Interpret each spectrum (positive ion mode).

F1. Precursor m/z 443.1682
64.0719|4.9
68.0383|4.0
118.8959|4.5
137.0595|100.0 "C8H9O2+"
138.0628|7.9
140.0820|19.8
167.0703|22.5 "C9H11O3+"
177.0555|7.7 "C10H9O3+"
181.0499|23.2 "C9H9O4+"
193.0495|40.0 "C10H9O4+"
197.0810|32.2 "C10H13O4+"
260.1025|7.9
304.0952|7.5
ID: Tentative composition C22H28NaO8+. This scan alone may not settle the call. Observed at 518 s.

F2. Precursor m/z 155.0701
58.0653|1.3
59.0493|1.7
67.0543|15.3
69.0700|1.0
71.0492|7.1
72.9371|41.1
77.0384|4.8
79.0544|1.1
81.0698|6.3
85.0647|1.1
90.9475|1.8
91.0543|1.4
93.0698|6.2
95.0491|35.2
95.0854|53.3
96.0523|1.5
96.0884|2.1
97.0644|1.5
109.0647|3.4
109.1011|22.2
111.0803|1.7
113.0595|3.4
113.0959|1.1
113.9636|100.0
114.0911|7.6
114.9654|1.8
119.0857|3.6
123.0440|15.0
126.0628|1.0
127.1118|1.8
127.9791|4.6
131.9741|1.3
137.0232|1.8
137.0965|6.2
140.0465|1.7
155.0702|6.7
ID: Likely formula C8H10O3 ([M+H]+, ion C8H11O3+). Much of the strong signal is not assigned to this ion. Observed at 521 s.

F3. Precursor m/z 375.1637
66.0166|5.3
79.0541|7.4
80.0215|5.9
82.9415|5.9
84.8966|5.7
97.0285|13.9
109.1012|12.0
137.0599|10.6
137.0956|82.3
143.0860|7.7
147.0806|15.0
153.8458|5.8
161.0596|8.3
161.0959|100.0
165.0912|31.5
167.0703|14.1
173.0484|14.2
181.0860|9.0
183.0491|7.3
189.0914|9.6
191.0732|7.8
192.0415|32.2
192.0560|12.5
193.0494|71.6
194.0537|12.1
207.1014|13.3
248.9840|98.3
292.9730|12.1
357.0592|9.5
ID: By mass alone: 143.0860 C11H11+, 109.1012 C8H13+, 79.0541 C6H7+. Observed at 522 s.

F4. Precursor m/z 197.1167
67.0542|3.7
72.9369|7.2
73.0283|4.3 "C3H5O2+"
81.0698|10.8 "C6H9+"
91.0541|7.6 "C7H7+"
93.0699|10.0 "C7H9+"
95.0854|22.1 "C7H11+"
105.0699|7.5 "C8H9+ loss of C3H8O3"
107.0854|22.2 "C8H11+ loss of C3H6O3"
109.0647|13.1 "C7H9O+ loss of C4H8O2"
113.9636|36.8
115.9641|8.3
119.0490|9.3 "C8H7O+ loss of C3H10O2"
123.0441|8.3 "C7H7O2+ loss of C4H10O"
125.0071|36.0
125.0589|14.2 "C7H9O2+ loss of C4H8O"
133.1008|14.1 "C10H13+ loss of CH2O2 + H2O"
134.0123|88.9
135.1168|39.8 "C10H15+ loss of CH2O3"
137.0596|29.3 "C8H9O2+ loss of C3H8O"
140.0466|36.7 "C7H8O3+•"
141.0203|7.7
143.0176|100.0
147.0441|16.8
150.0256|15.7
151.0392|28.4
151.0757|8.4 "C9H11O2+ loss of C2H6O"
152.0229|24.7
155.0701|60.4 "C8H11O3+ loss of C3H6"
157.0833|6.8
161.0958|18.7 "C11H13O+ loss of 2 H2O"
165.0552|4.3
167.0708|15.6 "C9H11O3+ loss of C2H6"
179.0702|27.9
179.1064|76.0 "C11H15O2+ loss of H2O"
197.1171|67.4 "C11H17O3+ precursor"
ID: Likely formula C11H16O3 ([M+H]+, ion C11H17O3+). Observed at 524 s.

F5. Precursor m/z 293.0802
100.1117|0.8
101.0591|0.6 "C5H9O2+"
115.0389|2.8 "C5H7O3+"
129.0179|2.0 "C5H5O4+"
153.0545|1.5 "C8H9O3+"
157.0490|11.0 "C7H9O4+"
193.0489|1.6 "C10H9O4+"
293.0800|100.0 "C16H14NaO4+ precursor"
ID: Tentative composition C16H14NaO4+. Another ion of the same compound would help confirm this. Observed at 524 s.

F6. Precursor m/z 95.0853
55.0544|9.4 "C4H7+ loss of C3H4"
63.9387|7.0
67.0077|7.4
67.0543|84.2 "C5H7+ loss of C2H4"
68.0495|10.1
71.0288|7.9
77.0384|9.8
83.0948|6.5
93.0699|12.5
95.0853|100.0 "C7H11+ precursor"
ID: Likely formula C7H12O ([M+H-H2O]+, ion C7H11+). This scan alone may not settle the call. Observed at 527 s.
Chance of each structure for C7H12O [M+H-H2O]+: 2E,4Z-Heptadien-1-ol, CCC=CC=CCO (0.19); not listed (0.81)

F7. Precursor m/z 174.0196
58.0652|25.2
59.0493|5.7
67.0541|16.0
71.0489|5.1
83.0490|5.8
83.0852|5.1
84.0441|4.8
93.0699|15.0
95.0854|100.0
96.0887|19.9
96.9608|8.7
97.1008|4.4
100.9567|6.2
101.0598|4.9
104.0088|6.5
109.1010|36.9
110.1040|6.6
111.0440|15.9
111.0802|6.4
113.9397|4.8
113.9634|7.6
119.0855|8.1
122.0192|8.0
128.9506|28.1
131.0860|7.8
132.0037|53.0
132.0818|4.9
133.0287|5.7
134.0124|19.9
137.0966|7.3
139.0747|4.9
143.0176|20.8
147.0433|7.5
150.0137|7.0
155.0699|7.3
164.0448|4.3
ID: Unassigned. Observed at 528 s.

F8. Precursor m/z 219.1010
55.0542|1.8
57.0698|5.5 "C4H9+"
71.0489|2.2
89.0595|17.9
107.0697|1.6
122.0359|1.9
125.0066|7.2
129.0692|7.4 "C10H9+ loss of C3H6O3"
131.0851|16.6 "C10H11+ loss of C3H4O3"
134.0120|20.0
141.0192|1.5
141.0691|9.8 "C11H9+ loss of C2H6O3"
143.0175|21.6
146.0215|3.1
150.0304|1.8
152.0225|8.2
155.0272|8.7
155.0695|2.6
156.0734|5.4
157.0643|10.7 "C11H9O+ loss of C2H6O2"
159.0802|26.5 "C11H11O+ loss of C2H4O2"
161.0956|1.6
164.0327|1.9
169.0647|10.5 "C12H9O+ loss of CH6O2"
170.0722|2.6
174.0675|32.8 "C11H10O2+•"
175.0747|9.4 "C11H11O2+ loss of C2H4O"
178.0259|45.3
186.0671|7.0
189.0907|100.0 "C12H13O2+ loss of CH2O"
190.0933|7.6
191.0705|11.7 "C11H11O3+ loss of C2H4"
191.1061|6.9 "C12H15O2+ loss of CO"
201.0551|2.4
201.0906|37.2 "C13H13O2+ loss of H2O"
219.1009|81.2 "C13H15O3+ precursor"
ID: Composition C13H15O3+; not identified further. Observed at 530 s.
Chance of each structure for C13H16O4 [M+H-H2O]+: CC(=O)c1ccc2c(c1)C(O)C(C(C)(C)O)O2 (0.22); not listed (0.78)

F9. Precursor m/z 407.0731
91.0541|1.2
102.9648|1.2
107.0495|1.8
131.0489|2.6
137.0593|2.7
167.0702|7.3 "C9H11O3+"
167.8995|1.3
177.0546|2.4
179.0704|1.4
180.0776|1.5
181.0856|1.8
189.0909|8.3 "C12H13O2+"
191.0699|7.3 "C11H11O3+"
192.0416|2.4
192.0783|6.2
193.0493|15.3 "C10H9O4+"
194.0535|1.6
195.0287|1.3
197.0430|1.7
201.8701|1.7
215.0311|100.0 "C7H12KO5+"
216.0350|6.5
219.1012|74.7 "C13H15O3+"
255.0650|2.2
298.2937|1.5
311.0526|8.0
333.3792|1.8
352.2032|1.4
ID: Tentative composition C17H20KO9+. Observed at 530 s.

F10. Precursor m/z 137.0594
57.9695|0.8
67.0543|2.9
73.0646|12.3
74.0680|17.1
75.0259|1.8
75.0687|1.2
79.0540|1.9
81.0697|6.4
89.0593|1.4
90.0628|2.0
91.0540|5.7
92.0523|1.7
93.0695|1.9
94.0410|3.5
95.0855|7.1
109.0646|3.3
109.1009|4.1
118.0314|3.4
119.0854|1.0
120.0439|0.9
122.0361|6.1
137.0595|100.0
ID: Composition C8H9O2+; not identified further. Observed at 532 s.

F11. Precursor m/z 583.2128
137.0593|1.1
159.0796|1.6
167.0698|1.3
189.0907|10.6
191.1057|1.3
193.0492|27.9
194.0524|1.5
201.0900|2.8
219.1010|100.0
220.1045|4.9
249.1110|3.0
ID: Candidate ion formulas, none certain: C26H35N2O13+ 0.12. Observed at 533 s.

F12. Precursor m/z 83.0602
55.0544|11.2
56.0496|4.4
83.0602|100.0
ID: Likely formula C4H6N2 ([M+H]+, ion C4H7N2+). Observed at 534 s.

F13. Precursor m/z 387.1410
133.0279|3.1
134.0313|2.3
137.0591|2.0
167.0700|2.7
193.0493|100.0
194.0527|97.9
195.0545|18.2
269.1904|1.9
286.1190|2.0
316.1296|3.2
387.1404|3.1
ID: Tentative composition C21H23O7+. This scan alone may not settle the call. Much of the strong signal is not assigned to this ion. Observed at 537 s.

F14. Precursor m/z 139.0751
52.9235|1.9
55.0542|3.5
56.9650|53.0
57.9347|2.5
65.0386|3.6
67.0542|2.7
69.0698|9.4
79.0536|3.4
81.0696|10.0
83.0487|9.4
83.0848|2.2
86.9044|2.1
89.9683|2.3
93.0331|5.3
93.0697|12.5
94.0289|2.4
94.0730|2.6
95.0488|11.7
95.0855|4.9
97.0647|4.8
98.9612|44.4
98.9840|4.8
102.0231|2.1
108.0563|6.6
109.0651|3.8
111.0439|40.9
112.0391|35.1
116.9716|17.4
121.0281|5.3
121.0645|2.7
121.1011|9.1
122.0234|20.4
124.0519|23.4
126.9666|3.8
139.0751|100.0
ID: Likely formula C8H10O2 ([M+H]+, ion C8H11O2+). Observed at 539 s.

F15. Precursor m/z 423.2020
103.0539|1.1
105.0697|1.8
107.0492|5.6 "C7H7O+"
121.0644|2.1
131.0490|7.3 "C9H7O+"
133.0645|4.4 "C9H9O+"
137.0597|17.3 "C8H9O2+"
138.0632|2.1
145.0644|2.7
147.0436|4.4 "C9H7O2+"
151.0750|5.1 "C9H11O2+"
153.0546|2.3
161.0594|8.9 "C10H9O2+"
163.0753|14.9 "C10H11O2+"
167.0701|100.0 "C9H11O3+"
168.0745|5.8
173.0594|1.1
175.0751|2.3
177.0915|1.7
179.0701|5.7 "C10H11O3+"
181.0856|5.2 "C10H13O3+"
187.0754|3.1
191.0701|1.1
193.0497|3.0
193.0858|21.4 "C11H13O3+"
201.0910|3.3
205.0855|2.0
219.1015|2.5
233.1173|2.5
286.1193|25.7 "C17H18O4+•"
287.1235|8.1
315.1215|1.1
339.1219|1.1
ID: Likely formula C22H30O8 ([M+H]+, ion C22H31O8+). Observed at 540 s.
Chance of each structure for C22H30O8 [M+H]+: 5,5'-Dimethoxysecoisolariciresinol, COc1cc(CC(CO)C(CO)Cc2cc(OC)c(O)c(OC)c2)cc(OC)c1O (0.32); not listed (0.68)

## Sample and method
Organisms in the study include: Aspergillaceae sp., Meruliaceae sp.
Acquired on: Q Exactive Plus
Extract: 50/50 methanol/water
Material: unwetted wood shavings
Data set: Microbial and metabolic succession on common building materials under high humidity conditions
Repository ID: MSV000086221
